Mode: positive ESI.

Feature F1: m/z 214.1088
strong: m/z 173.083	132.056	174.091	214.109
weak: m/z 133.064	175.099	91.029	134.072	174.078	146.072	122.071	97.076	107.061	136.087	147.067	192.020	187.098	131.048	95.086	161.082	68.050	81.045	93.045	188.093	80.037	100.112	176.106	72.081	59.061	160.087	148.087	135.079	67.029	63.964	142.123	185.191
The ion is C11H12N5+. This scan alone may not settle the call. Estimated probability 0.91. tR 8.1 min.
Peaks: 59.061: C2H7N2+ loss of C9H5N3; 68.050: C4H6N+ loss of C7H6N4; 81.045: C4H5N2+ loss of C7H7N3; 91.029: C5H3N2+ loss of C6H9N3; 93.045: C5H5N2+ loss of C6H7N3; 97.076: C5H9N2+ loss of C6H3N3; 107.061: C6H7N2+ loss of C5H5N3; 122.071: C6H8N3+ loss of C5H4N2; 132.056: C7H6N3+ loss of C4H6N2; 133.064: C7H7N3+•; 134.072: C7H8N3+ loss of C4H4N2; 136.087: C7H10N3+ loss of C4H2N2; 146.072: C8H8N3+ loss of C3H4N2; 147.067: C7H7N4+ loss of C4H5N; 148.087: C8H10N3+ loss of C3H2N2; 160.087: C9H10N3+ loss of C2H2N2; 161.082: C8H9N4+ loss of C3H3N; 173.083: C9H9N4+ loss of C2H3N; 174.078: C8H8N5+ loss of C3H4; 174.091: C9H10N4+•; 175.099: C9H11N4+ loss of C2HN; 187.098: C10H11N4+ loss of HCN; 188.093: C9H10N5+ loss of C2H2; 214.109: C11H12N5+ (precursor)

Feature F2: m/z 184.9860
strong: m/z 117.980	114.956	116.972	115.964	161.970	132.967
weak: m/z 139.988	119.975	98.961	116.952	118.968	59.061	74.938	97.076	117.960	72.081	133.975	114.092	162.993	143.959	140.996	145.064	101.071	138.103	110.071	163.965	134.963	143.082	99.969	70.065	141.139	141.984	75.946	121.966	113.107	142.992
Likely inorganic or metal-containing ion. This scan alone may not settle the call. Estimated probability 0.78. tR 8.1 min.

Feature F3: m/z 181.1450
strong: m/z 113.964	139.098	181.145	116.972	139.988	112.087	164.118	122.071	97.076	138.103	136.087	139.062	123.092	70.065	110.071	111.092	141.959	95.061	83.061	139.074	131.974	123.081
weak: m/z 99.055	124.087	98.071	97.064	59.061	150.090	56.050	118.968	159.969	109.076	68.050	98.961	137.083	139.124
The ion is C9H17N4+. This scan alone may not settle the call. Estimated probability 0.96. tR 8.1 min.
Peaks: 56.050: C3H6N+ loss of C6H11N3; 59.061: C2H7N2+ loss of C7H10N2; 68.050: C4H6N+ loss of C5H11N3; 70.065: C4H8N+ loss of C5H9N3; 83.061: C4H7N2+ loss of C5H10N2; 95.061: C5H7N2+ loss of C4H10N2; 97.076: C5H9N2+ loss of C4H8N2; 98.071: C4H8N3+ loss of C5H9N; 109.076: C6H9N2+ loss of C3H8N2; 110.071: C5H8N3+ loss of C4H9N; 111.092: C6H11N2+ loss of C3H6N2; 112.087: C5H10N3+ loss of C4H7N; 122.071: C6H8N3+ loss of C3H9N; 123.092: C7H11N2+ loss of C2H6N2; 124.087: C6H10N3+ loss of C3H7N; 136.087: C7H10N3+ loss of C2H7N; 137.083: C6H9N4+ loss of C3H8; 138.103: C7H12N3+ loss of C2H5N; 139.098: C6H11N4+ loss of C3H6; 139.124: C8H15N2+ loss of CH2N2; 164.118: C9H14N3+ loss of NH3; 181.145: C9H17N4+ (precursor)

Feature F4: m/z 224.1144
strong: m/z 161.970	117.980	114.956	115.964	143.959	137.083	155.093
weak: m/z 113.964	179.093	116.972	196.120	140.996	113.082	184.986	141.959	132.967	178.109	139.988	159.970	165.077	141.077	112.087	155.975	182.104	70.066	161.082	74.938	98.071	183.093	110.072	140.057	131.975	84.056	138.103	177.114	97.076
Precursor loses CO to 196.120, CH3NO to 179.093, CH2O2 to 178.109. Small ions: 161.082 C8H9N4+, 155.093 C6H11N4O+, 141.077 C5H9N4O+, 137.083 C6H9N4+, 113.082 C4H9N4+, 112.087 C5H10N3+, 98.071 C4H8N3+, 70.066 C4H8N+. tR 8.1 min.

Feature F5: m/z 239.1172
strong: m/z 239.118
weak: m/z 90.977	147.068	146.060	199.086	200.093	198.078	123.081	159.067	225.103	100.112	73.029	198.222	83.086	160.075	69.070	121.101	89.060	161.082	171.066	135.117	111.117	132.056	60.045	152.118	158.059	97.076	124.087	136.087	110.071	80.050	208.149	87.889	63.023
Likely formula C15H14N2O ([M+H]+, ion C15H15N2O+). tR 8.0 min.

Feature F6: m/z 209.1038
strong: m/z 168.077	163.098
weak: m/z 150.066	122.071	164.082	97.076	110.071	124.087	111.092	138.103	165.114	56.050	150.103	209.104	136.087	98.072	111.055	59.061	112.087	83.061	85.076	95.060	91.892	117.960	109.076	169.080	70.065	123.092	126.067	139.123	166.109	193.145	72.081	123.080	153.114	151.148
Best ion formula, uncertain: C9H13N4O2+. Estimated probability 0.88. tR 8.1 min.
Peaks: 56.050: C3H6N+ loss of C6H7N3O2; 59.061: C2H7N2+ loss of C7H6N2O2; 83.061: C4H7N2+ loss of C5H6N2O2; 85.076: C4H9N2+ loss of C5H4N2O2; 95.060: C5H7N2+ loss of C4H6N2O2; 97.076: C5H9N2+ loss of C4H4N2O2; 98.072: C4H8N3+ loss of C5H5NO2; 110.071: C5H8N3+ loss of C4H5NO2; 111.055: C5H7N2O+ loss of C4H6N2O; 111.092: C6H11N2+ loss of C3H2N2O2; 112.087: C5H10N3+ loss of C4H3NO2; 122.071: C6H8N3+ loss of C3H5NO2; 124.087: C6H10N3+ loss of C3H3NO2; 136.087: C7H10N3+ loss of C2H3NO2; 138.103: C7H12N3+ loss of C2HNO2; 150.066: C7H8N3O+ loss of C2H5NO; 150.103: C8H12N3+ loss of CHNO2; 163.098: C8H11N4+ loss of CH2O2; 164.082: C8H10N3O+ loss of CH3NO; 165.114: C8H13N4+ loss of CO2; 168.077: C7H10N3O2+ loss of C2H3N; 209.104: C9H13N4O2+ (precursor)

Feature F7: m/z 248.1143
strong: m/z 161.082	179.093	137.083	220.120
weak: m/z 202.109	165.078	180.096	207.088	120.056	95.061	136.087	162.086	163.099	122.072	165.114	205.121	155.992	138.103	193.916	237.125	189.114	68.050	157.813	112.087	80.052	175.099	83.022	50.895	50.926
Best ion formula, uncertain: C11H14N5O2+. Estimated probability 0.61. tR 8.0 min.
Peaks: 95.061: C5H7N2+ loss of C6H7N3O2; 120.056: C6H6N3+ loss of C5H8N2O2; 122.072: C6H8N3+ loss of C5H6N2O2; 136.087: C7H10N3+ loss of C4H4N2O2; 137.083: C6H9N4+ loss of C5H5NO2; 161.082: C8H9N4+ loss of C3H5NO2; 163.099: C8H11N4+ loss of C3H3NO2; 165.078: C7H9N4O+ loss of C4H5NO; 179.093: C8H11N4O+ loss of C3H3NO; 202.109: C10H12N5+ loss of CH2O2; 207.088: C9H11N4O2+ loss of C2H3N; 220.120: C10H14N5O+ loss of CO

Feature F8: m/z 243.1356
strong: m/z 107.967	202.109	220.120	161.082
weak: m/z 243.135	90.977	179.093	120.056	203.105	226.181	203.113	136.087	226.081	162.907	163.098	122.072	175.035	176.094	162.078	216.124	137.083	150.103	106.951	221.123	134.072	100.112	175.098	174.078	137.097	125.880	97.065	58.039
The ion is C12H15N6+. This ion alone may not settle the call. Some main peaks are unassigned, so the spectrum may be mixed. tR 8.2 min.

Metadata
MS platform: Q Exactive
Sample: run type: blank
Study: U19 T1000 Serum Untargeted Metabolomics
Tags: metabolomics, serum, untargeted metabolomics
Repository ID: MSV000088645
